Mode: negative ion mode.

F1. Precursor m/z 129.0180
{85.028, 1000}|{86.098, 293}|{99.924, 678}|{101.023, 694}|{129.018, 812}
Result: Likely inorganic or metal-containing ion. This scan alone may not settle the call. The spectrum may be mixed. tR 22.5 min. Collision energy 21.5.

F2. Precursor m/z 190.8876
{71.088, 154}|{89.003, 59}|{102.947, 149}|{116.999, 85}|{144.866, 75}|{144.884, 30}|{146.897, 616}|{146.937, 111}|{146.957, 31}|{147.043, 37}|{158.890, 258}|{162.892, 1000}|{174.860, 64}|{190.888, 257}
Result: Likely inorganic or metal-containing ion. The spectrum may be mixed. tR 22.5 min. Collision energy 21.5.

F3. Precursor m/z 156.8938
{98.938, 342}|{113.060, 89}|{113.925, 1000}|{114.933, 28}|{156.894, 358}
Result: Likely inorganic or metal-containing ion. The spectrum may be mixed. tR 22.5 min. Collision energy 21.5.

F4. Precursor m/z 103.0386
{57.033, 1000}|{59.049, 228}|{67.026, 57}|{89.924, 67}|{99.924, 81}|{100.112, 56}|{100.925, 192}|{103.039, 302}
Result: Mass differences fit CO2 to 59.049, CH2O2 to 57.033. No confident formula. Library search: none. tR 22.5 min. Collision energy 21.5.

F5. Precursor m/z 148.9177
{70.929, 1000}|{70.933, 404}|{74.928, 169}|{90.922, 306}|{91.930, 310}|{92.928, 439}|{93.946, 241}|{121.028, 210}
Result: Likely inorganic or metal-containing ion. The spectrum may be mixed. tR 22.5 min. Collision energy 21.5.

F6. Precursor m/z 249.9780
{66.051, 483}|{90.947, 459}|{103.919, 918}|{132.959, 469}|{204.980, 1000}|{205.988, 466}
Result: Likely inorganic or metal-containing ion. The spectrum may be mixed. tR 22.4 min. Collision energy 21.5.

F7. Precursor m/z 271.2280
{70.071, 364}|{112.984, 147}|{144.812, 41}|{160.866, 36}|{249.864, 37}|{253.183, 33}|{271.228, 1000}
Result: Best ion formula, uncertain: C16H31O3-. This scan alone may not settle the call. tR 22.4 min. Collision energy 21.5.

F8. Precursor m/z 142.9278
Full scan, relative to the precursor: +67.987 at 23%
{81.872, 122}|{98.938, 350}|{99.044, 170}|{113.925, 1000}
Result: Likely inorganic or metal-containing ion. tR 22.5 min. Collision energy 21.5.

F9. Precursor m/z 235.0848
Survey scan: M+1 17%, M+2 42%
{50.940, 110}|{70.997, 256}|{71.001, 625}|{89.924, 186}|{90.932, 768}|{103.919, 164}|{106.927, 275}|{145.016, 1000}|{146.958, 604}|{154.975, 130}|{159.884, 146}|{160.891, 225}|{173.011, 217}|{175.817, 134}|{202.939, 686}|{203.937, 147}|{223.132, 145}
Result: Likely inorganic or metal-containing ion. tR 22.5 min. Collision energy 21.5.

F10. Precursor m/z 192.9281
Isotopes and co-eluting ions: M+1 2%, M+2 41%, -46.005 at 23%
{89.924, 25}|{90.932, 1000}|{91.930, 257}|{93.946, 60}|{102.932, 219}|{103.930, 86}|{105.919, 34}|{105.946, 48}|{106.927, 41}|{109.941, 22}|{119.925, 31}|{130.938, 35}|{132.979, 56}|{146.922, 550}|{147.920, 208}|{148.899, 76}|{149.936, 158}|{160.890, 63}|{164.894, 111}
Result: Likely inorganic or metal-containing ion. tR 22.5 min. Collision energy 21.5.

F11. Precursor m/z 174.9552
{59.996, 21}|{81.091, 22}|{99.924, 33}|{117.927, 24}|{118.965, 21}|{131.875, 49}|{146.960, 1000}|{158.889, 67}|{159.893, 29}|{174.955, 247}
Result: Likely inorganic or metal-containing ion. tR 22.5 min. Collision energy 21.5.

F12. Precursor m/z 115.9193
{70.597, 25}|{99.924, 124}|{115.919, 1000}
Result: Likely inorganic or metal-containing ion. This scan alone may not settle the call. tR 22.5 min. Collision energy 21.5.

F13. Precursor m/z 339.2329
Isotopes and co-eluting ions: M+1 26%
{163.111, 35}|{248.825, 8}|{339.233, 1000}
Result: Likely 2,2`-Methylenebis(6-tert-butyl-p-cresol), Cc1cc(Cc2cc(C)cc(C(C)(C)C)c2O)c(O)c(C(C)(C)C)c1 (C23H32O2, [M-H]-). tR 22.5 min. Collision energy 21.5.

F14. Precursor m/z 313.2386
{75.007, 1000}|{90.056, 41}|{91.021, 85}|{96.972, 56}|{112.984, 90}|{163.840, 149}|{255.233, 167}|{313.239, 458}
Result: C18H33O4-; most likely C18H34O4 as [M-H]-. No structure assigned. Much of the strong signal is not assigned to this ion. tR 22.5 min. Collision energy 21.5.

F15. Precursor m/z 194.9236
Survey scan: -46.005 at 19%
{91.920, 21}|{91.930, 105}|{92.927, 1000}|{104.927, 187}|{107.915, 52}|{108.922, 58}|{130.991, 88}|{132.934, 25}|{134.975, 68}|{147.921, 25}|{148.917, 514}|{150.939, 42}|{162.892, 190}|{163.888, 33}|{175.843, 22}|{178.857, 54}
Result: Likely inorganic or metal-containing ion. tR 22.5 min. Collision energy 21.5.

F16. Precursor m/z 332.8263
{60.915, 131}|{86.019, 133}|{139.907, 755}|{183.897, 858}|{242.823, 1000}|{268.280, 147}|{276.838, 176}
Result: Likely inorganic or metal-containing ion. tR 22.5 min. Collision energy 21.5.

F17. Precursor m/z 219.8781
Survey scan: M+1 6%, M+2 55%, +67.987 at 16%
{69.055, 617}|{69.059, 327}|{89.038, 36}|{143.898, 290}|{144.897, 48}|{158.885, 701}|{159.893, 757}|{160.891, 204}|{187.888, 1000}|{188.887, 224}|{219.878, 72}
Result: Likely inorganic or metal-containing ion. tR 22.4 min. Collision energy 21.5.

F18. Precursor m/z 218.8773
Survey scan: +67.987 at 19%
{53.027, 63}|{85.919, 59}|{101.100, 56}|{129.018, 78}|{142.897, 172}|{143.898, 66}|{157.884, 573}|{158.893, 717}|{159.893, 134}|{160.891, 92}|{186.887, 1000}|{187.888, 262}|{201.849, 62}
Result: Likely inorganic or metal-containing ion. tR 22.5 min. Collision energy 21.5.

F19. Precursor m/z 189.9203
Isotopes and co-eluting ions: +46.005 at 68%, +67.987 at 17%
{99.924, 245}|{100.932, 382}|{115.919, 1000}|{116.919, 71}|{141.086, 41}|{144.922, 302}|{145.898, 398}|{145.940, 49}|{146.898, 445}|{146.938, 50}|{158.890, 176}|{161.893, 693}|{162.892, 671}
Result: Likely inorganic or metal-containing ion. tR 22.4 min. Collision energy 21.5.

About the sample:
Organism: Solanum lycopersicum
Instrument: Thermo Q Exactive Plus Orbitrap
Study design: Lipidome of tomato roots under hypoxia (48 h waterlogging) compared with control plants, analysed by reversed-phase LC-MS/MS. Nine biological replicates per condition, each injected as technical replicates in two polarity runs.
Method: C30 reversed phase, negative mode
Strain: Moneymaker
Material: roots
Extract: isopropanol/chloroform/methanol lipid extraction
Treatment: hypoxia (48 h waterlogging)
Project: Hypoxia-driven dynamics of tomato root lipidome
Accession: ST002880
